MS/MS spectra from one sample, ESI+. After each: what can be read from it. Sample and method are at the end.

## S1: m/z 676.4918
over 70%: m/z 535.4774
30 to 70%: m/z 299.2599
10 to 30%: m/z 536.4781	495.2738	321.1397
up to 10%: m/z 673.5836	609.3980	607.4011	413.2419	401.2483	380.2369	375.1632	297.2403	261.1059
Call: Tentative composition C36H71NO8P+. Observed at 11.1 min.

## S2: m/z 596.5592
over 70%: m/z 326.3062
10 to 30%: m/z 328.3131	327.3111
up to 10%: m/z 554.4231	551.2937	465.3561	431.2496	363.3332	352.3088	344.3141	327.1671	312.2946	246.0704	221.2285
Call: Tentative composition C37H74NO4+. Observed at 12.0 min.
Peaks: 326.3062: C20H40NO2+; 344.3141: C20H42NO3+

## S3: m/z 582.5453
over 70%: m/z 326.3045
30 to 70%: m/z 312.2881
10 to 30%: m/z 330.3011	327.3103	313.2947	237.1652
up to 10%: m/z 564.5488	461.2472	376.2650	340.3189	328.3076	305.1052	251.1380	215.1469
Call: Tentative composition C36H72NO4+. This scan alone may not settle the call. Observed at 11.6 min.
Peaks: 312.2881: C19H38NO2+; 326.3045: C20H40NO2+; 330.3011: C19H40NO3+

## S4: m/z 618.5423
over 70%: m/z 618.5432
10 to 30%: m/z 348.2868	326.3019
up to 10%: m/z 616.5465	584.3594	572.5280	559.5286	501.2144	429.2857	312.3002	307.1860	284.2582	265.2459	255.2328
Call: Tentative composition C37H73NNaO4+. Another ion of the same compound would help confirm this. Observed at 12.0 min.

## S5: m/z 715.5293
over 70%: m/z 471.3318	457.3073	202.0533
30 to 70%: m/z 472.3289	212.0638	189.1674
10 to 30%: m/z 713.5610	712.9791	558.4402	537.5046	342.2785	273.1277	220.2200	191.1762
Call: Tentative formulas, best first: C39H75N2O7S+ (score 0.10, explains 77%). Observed at 10.7 min.

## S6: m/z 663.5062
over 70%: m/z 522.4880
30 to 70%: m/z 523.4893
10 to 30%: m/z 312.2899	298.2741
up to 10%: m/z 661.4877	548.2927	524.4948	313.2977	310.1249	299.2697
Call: Losses from the precursor: C2H8NO4P to 522.4880. Tentative formulas, best first: C35H72N2O7P+ (score 0.34, explains 72%). Observed at 9.4 min.

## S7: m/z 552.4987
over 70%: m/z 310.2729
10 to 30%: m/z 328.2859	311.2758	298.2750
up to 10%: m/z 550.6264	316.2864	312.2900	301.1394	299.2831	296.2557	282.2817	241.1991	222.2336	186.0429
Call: Tentative composition C34H66NO4+. Observed at 10.6 min.
Peaks: 298.2750: C18H36NO2+; 310.2729: C19H36NO2+; 312.2900: C19H38NO2+; 328.2859: C19H38NO3+

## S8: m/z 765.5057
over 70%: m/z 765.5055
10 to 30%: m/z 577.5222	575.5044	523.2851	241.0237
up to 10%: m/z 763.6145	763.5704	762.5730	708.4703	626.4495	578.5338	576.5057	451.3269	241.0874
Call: Tentative composition C41H75NaO9P+. Another ion of the same compound would help confirm this. Observed at 10.6 min.

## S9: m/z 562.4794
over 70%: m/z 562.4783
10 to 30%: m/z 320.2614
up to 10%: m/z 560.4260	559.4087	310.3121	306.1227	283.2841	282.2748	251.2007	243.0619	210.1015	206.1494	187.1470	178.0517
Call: The ion is C33H65NNaO4+. Another ion of the same compound would help confirm this. Observed at 10.6 min.

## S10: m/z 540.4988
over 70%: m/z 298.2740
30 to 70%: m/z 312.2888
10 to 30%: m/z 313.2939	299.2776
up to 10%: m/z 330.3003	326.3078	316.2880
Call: The ion is C33H66NO4+. This scan alone may not settle the call. Observed at 10.6 min.
Peaks: 298.2740: C18H36NO2+; 312.2888: C19H38NO2+

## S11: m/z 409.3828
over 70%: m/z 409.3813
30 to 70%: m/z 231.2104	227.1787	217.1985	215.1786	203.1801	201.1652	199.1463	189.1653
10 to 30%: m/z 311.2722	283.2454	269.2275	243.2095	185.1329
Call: The ion is C30H49+. Observed at 10.1 min.

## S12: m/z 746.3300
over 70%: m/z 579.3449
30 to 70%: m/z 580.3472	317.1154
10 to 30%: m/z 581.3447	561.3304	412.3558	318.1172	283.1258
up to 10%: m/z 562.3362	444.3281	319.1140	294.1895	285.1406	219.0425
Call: Tentative formulas, best first: C41H52N3O6S2+ (score 0.14, explains 100%). Observed at 10.6 min.

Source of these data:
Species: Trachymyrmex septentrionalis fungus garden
Mass spectrometer: maXis
Extract: dichloromethane/methanol
Method: C18 reversed phase, ESI, maXis Q-TOF
Material: fungus garden
Title: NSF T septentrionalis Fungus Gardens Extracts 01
